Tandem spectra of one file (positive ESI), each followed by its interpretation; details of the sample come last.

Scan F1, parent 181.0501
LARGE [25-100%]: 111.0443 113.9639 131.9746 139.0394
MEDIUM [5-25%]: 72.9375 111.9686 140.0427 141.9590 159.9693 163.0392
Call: Likely formula C9H8O4 ([M+H]+, ion C9H9O4+). Much of the strong signal is not assigned to this ion. tR 2.3 min.

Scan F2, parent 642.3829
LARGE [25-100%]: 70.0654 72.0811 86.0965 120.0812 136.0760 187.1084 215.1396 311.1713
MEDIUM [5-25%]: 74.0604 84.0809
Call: Likely formula C29H51N7O9 ([M+H]+, ion C29H52N7O9+). tR 2.8 min.
Peak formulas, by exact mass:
m/z 215.1396 C10H19N2O3+
m/z 187.1084 C8H15N2O3+
m/z 136.0760 C8H10NO+
m/z 120.0812 C8H10N+
m/z 86.0965 C5H12N+
m/z 84.0809 C5H10N+
m/z 74.0604 C3H8NO+
m/z 72.0811 C4H10N+
m/z 70.0654 C4H8N+

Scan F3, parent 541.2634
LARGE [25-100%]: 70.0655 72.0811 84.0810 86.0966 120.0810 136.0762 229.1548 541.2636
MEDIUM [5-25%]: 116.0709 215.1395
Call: Small ions: 136.0762 C8H10NO+, 120.0810 C8H10N+, 116.0709 C5H10NO2+, 86.0966 C5H12N+, 84.0810 C5H10N+, 72.0811 C4H10N+, 70.0655 C4H8N+. Candidate ion formulas, none certain: C26H38N4NaO7+ (100% of fragment height). tR 2.7 min.

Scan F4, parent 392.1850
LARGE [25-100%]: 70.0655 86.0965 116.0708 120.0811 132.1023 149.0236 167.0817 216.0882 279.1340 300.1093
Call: Small ions: 167.0817 C8H11N2O2+, 132.1023 C6H14NO2+, 120.0811 C8H10N+, 116.0708 C5H10NO2+, 86.0965 C5H12N+, 70.0655 C4H8N+. tR 2.3 min.

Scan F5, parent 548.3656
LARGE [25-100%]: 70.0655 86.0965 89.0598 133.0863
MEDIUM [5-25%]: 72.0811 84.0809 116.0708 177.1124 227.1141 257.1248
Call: Composition C24H54NO12+; not identified further. Class: Organooxygen compounds. This scan alone may not settle the call. tR 2.7 min.
Peak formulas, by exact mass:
m/z 177.1124 C8H17O4+
m/z 133.0863 C6H13O3+
m/z 89.0598 C4H9O2+

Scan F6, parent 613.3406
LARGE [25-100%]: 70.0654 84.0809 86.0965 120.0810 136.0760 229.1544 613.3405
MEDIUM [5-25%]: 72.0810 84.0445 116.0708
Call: Small ions: 136.0760 C8H10NO+, 120.0810 C8H10N+, 116.0708 C5H10NO2+, 86.0965 C5H12N+, 84.0809 C5H10N+, 84.0445 C4H6NO+, 72.0810 C4H10N+, 70.0654 C4H8N+. tR 2.8 min.

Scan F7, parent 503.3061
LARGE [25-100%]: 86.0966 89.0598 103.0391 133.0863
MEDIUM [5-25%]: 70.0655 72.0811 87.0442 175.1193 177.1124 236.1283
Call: Small ions: 133.0863 C6H13O3+, 103.0391 C4H7O3+, 89.0598 C4H9O2+, 87.0442 C4H7O2+, 86.0966 C5H12N+, 72.0811 C4H10N+, 70.0655 C4H8N+. tR 2.7 min.

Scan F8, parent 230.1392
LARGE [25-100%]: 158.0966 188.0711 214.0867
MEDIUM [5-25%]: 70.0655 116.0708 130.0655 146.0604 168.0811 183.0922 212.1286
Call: Ion formula probably C11H20NO4+. This scan alone may not settle the call. tR 2.3 min.
Peak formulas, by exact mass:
m/z 212.1286 C11H18NO3+
m/z 158.0966 C11H12N+
m/z 146.0604 C9H8NO+
m/z 130.0655 C9H8N+
m/z 116.0708 C5H10NO2+
m/z 70.0655 C4H8N+

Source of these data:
Source: Homo sapiens
Acquired on: Q Exactive
Preparation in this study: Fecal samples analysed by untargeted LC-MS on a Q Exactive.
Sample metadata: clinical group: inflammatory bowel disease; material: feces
Dataset: IBD Stool Samples Metabolomics
